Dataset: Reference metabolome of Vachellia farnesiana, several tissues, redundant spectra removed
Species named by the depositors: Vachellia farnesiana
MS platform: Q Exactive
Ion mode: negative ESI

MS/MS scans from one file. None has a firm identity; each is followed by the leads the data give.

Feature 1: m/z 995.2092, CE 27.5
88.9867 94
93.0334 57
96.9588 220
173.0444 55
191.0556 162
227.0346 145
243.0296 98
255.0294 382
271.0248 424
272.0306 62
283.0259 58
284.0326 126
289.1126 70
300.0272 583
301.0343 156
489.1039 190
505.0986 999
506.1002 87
Ion formula probably C46H43O25-. Estimated probability 0.59.
Assigned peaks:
  m/z 191.0556 C7H11O6-
  m/z 227.0346 C13H7O4-
  m/z 243.0296 C13H7O5-
  m/z 284.0326 C15H8O6-•
  m/z 300.0272 C15H8O7-•
  m/z 489.1039 C23H21O12-
  m/z 505.0986 C23H21O13-

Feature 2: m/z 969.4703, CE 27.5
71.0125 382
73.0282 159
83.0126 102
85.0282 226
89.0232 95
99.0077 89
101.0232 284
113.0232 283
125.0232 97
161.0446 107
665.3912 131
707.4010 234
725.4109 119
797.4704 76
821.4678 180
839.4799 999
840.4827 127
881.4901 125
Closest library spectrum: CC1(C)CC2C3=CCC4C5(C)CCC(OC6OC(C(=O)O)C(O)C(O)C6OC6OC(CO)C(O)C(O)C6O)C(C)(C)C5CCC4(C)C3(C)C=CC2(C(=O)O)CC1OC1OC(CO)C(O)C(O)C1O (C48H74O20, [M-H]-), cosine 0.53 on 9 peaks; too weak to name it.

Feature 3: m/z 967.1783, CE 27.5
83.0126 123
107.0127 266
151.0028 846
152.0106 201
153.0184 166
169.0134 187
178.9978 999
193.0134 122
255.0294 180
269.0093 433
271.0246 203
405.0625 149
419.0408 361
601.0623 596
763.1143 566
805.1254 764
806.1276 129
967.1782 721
C44H39O25-; most likely C44H40O25 as [M-H]-. No structure assigned. Estimated probability 0.76.
Assigned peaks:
  m/z 405.0625 C22H13O8-
  m/z 601.0623 C30H17O14-
  m/z 763.1143 C36H27O19-
  m/z 805.1254 C38H29O20-
  m/z 967.1782 precursor

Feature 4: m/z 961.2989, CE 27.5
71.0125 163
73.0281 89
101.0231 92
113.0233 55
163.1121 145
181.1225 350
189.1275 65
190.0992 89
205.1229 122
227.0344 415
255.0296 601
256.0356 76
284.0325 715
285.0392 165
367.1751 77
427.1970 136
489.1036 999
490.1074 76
Ion formula probably C46H49N4O19-. Estimated probability 0.57.
Assigned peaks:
  m/z 181.1225 C9H15N3O-•
  m/z 190.0992 C10H12N3O-
  m/z 205.1229 C13H17O2-
  m/z 227.0344 C13H7O4-
  m/z 285.0392 C13H7N3O5-•
  m/z 427.1970 C21H31O9-

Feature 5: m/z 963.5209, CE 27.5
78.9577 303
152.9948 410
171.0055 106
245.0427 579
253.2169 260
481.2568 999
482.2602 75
Ion formula probably C44H85O18P2-. Class: Glycerophospholipids. Estimated probability 0.85.
Assigned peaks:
  m/z 245.0427 C6H14O8P-
  m/z 253.2169 C16H29O2-
  m/z 481.2568 C22H42O9P-

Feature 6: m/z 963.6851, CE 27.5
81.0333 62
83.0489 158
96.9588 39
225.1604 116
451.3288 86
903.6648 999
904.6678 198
[M+CH3COO]- of C48H88N8O8; best candidate, uncertain: O=C1CCCCC(=O)NCCCCCCNC(=O)CCCCC(=O)NCCCCCCNC(=O)CCCCC(=O)NCCCCCCNC(=O)CCCCC(=O)NCCCCCCN1. Estimated probability 0.68.
Chance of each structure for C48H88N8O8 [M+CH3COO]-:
  O=C1CCCCC(=O)NCCCCCCNC(=O)CCCCC(=O)NCCCCCCNC(=O)CCCCC(=O)NCCCCCCNC(=O)CCCCC(=O)NCCCCCCN1: 0.68
  something else: 0.32
Assigned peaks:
  m/z 225.1604 C12H21N2O2-
  m/z 903.6648 C48H87N8O8- (loss of C2H4O2)

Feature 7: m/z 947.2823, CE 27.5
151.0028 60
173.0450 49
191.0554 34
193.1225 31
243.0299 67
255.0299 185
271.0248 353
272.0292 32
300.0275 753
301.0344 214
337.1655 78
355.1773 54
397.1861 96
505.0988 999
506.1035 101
Ion formula probably C44H51O23-. Estimated probability 0.58.
Assigned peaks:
  m/z 173.0450 C7H9O5-
  m/z 243.0299 C13H7O5-
  m/z 300.0275 C15H8O7-•
  m/z 337.1655 C18H25O6-
  m/z 355.1773 C18H27O7-
  m/z 397.1861 C20H29O8-
  m/z 505.0988 C23H21O13-

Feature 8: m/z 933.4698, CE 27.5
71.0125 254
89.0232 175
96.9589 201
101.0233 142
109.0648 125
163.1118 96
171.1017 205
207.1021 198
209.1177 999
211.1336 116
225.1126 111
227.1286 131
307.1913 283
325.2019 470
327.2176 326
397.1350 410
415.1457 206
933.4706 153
C45H73O20-; most likely C45H74O20 as [M-H]-. No structure assigned. Estimated probability 0.70.
Assigned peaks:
  m/z 207.1021 C12H15O3-
  m/z 209.1177 C12H17O3-
  m/z 211.1336 C12H19O3-
  m/z 225.1126 C12H17O4-
  m/z 227.1286 C12H19O4-
  m/z 307.1913 C18H27O4-
  m/z 325.2019 C18H29O5-
  m/z 327.2176 C18H31O5-
  m/z 397.1350 C15H25O12-
  m/z 415.1457 C15H27O13-
  m/z 933.4706 precursor

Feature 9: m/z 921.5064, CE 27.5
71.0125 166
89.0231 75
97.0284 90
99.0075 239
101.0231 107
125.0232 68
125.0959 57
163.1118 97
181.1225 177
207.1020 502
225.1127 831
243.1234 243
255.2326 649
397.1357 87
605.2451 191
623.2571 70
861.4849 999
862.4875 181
Ion formula probably C45H77O19-. Estimated probability 0.59.
Assigned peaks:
  m/z 207.1020 C12H15O3-
  m/z 225.1127 C12H17O4-
  m/z 243.1234 C12H19O5-
  m/z 255.2326 C16H31O2-
  m/z 397.1357 C15H25O12-
  m/z 605.2451 C27H41O15-
  m/z 623.2571 C27H43O16-
  m/z 861.4849 C43H73O17- (loss of C2H4O2)

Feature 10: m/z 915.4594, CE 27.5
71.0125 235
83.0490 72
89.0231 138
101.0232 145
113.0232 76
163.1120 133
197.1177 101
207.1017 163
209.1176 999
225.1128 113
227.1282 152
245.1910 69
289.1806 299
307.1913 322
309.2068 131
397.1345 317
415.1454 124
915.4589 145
Ion formula probably C45H71O19-. Estimated probability 0.59.
Assigned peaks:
  m/z 197.1177 C11H17O3-
  m/z 209.1176 C12H17O3-
  m/z 225.1128 C12H17O4-
  m/z 227.1282 C12H19O4-
  m/z 245.1910 C17H25O-
  m/z 289.1806 C18H25O3-
  m/z 307.1913 C18H27O4-
  m/z 309.2068 C18H29O4-
  m/z 397.1345 C15H25O12-
  m/z 415.1454 C15H27O13-
  m/z 915.4589 precursor

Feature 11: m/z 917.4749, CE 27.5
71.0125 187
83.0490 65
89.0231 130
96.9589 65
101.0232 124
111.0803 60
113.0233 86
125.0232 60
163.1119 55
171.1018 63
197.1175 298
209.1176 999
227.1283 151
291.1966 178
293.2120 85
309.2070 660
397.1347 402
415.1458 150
Ion formula probably C45H73O19-. Estimated probability 0.63.
Assigned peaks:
  m/z 197.1175 C11H17O3-
  m/z 209.1176 C12H17O3-
  m/z 227.1283 C12H19O4-
  m/z 291.1966 C18H27O3-
  m/z 293.2120 C18H29O3-
  m/z 309.2070 C18H29O4-
  m/z 397.1347 C15H25O12-
  m/z 415.1458 C15H27O13-

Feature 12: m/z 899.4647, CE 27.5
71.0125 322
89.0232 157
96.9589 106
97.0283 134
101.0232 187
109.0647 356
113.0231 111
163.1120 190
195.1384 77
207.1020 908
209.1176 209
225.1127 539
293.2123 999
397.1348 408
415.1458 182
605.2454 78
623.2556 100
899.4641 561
Ion formula probably C45H71O18-. Estimated probability 0.77.
Assigned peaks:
  m/z 195.1384 C12H19O2-
  m/z 207.1020 C12H15O3-
  m/z 209.1176 C12H17O3-
  m/z 225.1127 C12H17O4-
  m/z 293.2123 C18H29O3-
  m/z 397.1348 C15H25O12-
  m/z 415.1458 C15H27O13-
  m/z 605.2454 C27H41O15-
  m/z 623.2556 C27H43O16-
  m/z 899.4641 precursor

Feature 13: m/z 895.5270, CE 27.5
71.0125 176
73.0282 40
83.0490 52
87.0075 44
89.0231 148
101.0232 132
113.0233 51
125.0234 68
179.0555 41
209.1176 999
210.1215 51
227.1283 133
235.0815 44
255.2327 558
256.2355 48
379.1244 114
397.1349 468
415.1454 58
Ion formula probably C44H79O18-. Estimated probability 0.56.
Assigned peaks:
  m/z 179.0555 C6H11O6-
  m/z 209.1176 C12H17O3-
  m/z 227.1283 C12H19O4-
  m/z 255.2327 C16H31O2-
  m/z 379.1244 C15H23O11-
  m/z 397.1349 C15H25O12-
  m/z 415.1454 C15H27O13-

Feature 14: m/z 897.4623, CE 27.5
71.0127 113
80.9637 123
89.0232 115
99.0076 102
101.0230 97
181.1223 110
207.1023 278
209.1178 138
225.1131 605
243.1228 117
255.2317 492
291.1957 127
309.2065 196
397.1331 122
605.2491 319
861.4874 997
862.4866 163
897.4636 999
Precursor loses HCl to 861.4874.

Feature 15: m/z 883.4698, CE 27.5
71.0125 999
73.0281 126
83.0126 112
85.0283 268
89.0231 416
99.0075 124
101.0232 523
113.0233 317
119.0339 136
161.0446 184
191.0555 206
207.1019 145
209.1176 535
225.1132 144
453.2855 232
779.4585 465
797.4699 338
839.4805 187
Precursor loses CO2 to 839.4805, C3H2O3 to 797.4699.

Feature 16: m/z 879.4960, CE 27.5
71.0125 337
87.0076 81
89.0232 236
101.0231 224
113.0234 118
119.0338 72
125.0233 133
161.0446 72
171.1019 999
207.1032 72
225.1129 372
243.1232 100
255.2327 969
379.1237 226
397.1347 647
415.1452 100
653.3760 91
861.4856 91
C43H75O18-; most likely C43H76O18 as [M-H]-. No structure assigned. Estimated probability 0.86.
Assigned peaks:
  m/z 171.1019 C9H15O3-
  m/z 207.1032 C12H15O3-
  m/z 225.1129 C12H17O4-
  m/z 243.1232 C12H19O5-
  m/z 255.2327 C16H31O2-
  m/z 397.1347 C15H25O12-
  m/z 415.1452 C15H27O13-
  m/z 653.3760 C31H57O14-
  m/z 861.4856 C43H73O17- (loss of H2O)

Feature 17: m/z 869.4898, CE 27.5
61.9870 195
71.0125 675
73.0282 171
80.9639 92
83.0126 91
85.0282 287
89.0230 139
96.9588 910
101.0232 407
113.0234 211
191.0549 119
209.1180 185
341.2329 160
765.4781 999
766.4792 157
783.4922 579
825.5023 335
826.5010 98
Precursor loses CO2 to 825.5023, C3H2O3 to 783.4922.

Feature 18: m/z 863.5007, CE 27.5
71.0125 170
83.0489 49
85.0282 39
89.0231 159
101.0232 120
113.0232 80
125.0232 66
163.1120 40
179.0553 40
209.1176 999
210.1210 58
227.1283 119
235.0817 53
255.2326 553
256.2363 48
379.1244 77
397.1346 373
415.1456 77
Ion formula probably C43H75O17-. Estimated probability 0.62.
Assigned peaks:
  m/z 163.1120 C11H15O-
  m/z 179.0553 C6H11O6-
  m/z 209.1176 C12H17O3-
  m/z 227.1283 C12H19O4-
  m/z 235.0817 C9H15O7-
  m/z 255.2326 C16H31O2-
  m/z 379.1244 C15H23O11-
  m/z 397.1346 C15H25O12-
  m/z 415.1456 C15H27O13-

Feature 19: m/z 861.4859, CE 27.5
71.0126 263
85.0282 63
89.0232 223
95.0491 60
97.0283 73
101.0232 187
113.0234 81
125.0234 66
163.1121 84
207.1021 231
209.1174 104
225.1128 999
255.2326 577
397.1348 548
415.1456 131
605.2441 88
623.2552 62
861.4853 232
C43H73O17-; most likely C43H74O17 as [M-H]-. No structure assigned. Estimated probability 0.76.
Assigned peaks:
  m/z 163.1121 C11H15O-
  m/z 207.1021 C12H15O3-
  m/z 225.1128 C12H17O4-
  m/z 255.2326 C16H31O2-
  m/z 397.1348 C15H25O12-
  m/z 415.1456 C15H27O13-
  m/z 605.2441 C27H41O15-
  m/z 623.2552 C27H43O16-
  m/z 861.4853 precursor

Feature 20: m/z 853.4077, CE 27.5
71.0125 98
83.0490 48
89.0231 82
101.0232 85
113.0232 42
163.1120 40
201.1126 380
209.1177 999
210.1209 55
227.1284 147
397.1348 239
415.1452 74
Ion formula probably C39H65O20-. Estimated probability 0.58.
Assigned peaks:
  m/z 201.1126 C10H17O4-
  m/z 209.1177 C12H17O3-
  m/z 227.1284 C12H19O4-
  m/z 397.1348 C15H25O12-
  m/z 415.1452 C15H27O13-

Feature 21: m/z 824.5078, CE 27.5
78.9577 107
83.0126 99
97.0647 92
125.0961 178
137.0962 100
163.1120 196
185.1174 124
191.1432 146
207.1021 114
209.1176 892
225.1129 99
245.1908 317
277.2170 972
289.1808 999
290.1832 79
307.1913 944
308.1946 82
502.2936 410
C44H75NO11P-; most likely C44H76NO11P as [M-H]-. No structure assigned. Estimated probability 0.82.
Chance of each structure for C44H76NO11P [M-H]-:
  CCC=CCC=CCC=CCCCCCCCC(=O)OCC(COP(=O)([O-])OCC[N+](C)(C)C)OC(=O)CC=CCC1C(O)CC(O)C1C=CC(O)CCCCC: 0.10
  CCC=CCC=CCC=CCCCCCCCC(=O)OC(COC(=O)CC=CCC1C(O)CC(O)C1C=CC(O)CCCCC)COP(=O)([O-])OCC[N+](C)(C)C: 0.04
  something else: 0.86
Assigned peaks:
  m/z 163.1120 C11H15O-
  m/z 207.1021 C12H15O3-
  m/z 209.1176 C12H17O3-
  m/z 225.1129 C12H17O4-
  m/z 245.1908 C17H25O-
  m/z 277.2170 C18H29O2-
  m/z 289.1808 C18H25O3-
  m/z 307.1913 C18H27O4-
  m/z 502.2936 C25H45NO7P-

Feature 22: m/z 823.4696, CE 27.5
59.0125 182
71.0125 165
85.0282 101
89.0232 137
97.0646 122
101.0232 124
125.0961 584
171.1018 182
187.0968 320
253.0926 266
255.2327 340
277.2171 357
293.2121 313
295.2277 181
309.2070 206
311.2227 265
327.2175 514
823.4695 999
Ion formula probably C40H71O17-. Estimated probability 0.56.
Assigned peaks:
  m/z 187.0968 C9H15O4-
  m/z 253.0926 C9H17O8-
  m/z 255.2327 C16H31O2-
  m/z 277.2171 C18H29O2-
  m/z 293.2121 C18H29O3-
  m/z 295.2277 C18H31O3-
  m/z 309.2070 C18H29O4-
  m/z 311.2227 C18H31O4-
  m/z 327.2175 C18H31O5-
  m/z 823.4695 precursor

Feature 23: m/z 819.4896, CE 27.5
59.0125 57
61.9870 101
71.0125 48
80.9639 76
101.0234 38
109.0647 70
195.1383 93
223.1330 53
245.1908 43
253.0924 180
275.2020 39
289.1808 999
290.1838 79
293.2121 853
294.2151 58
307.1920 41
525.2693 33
Ion formula probably C45H71O13-. Estimated probability 0.58.
Assigned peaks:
  m/z 195.1383 C12H19O2-
  m/z 245.1908 C17H25O-
  m/z 253.0924 C9H17O8-
  m/z 289.1808 C18H25O3-
  m/z 293.2121 C18H29O3-
  m/z 307.1920 C18H27O4-

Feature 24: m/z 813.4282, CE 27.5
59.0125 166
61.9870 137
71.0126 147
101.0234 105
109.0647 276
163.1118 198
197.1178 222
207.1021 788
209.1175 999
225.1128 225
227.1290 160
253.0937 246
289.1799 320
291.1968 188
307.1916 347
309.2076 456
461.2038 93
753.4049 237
Ion formula probably C41H65O16-. Estimated probability 0.59.
Assigned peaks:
  m/z 197.1178 C11H17O3-
  m/z 207.1021 C12H15O3-
  m/z 225.1128 C12H17O4-
  m/z 227.1290 C12H19O4-
  m/z 253.0937 C9H17O8-
  m/z 291.1968 C18H27O3-
  m/z 307.1916 C18H27O4-
  m/z 309.2076 C18H29O4-
  m/z 461.2038 C21H33O11-

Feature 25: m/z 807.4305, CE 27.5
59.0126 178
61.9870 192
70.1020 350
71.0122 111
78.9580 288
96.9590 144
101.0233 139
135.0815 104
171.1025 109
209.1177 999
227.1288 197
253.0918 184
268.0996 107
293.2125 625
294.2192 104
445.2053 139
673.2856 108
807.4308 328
Ion formula probably C39H68O15P-.
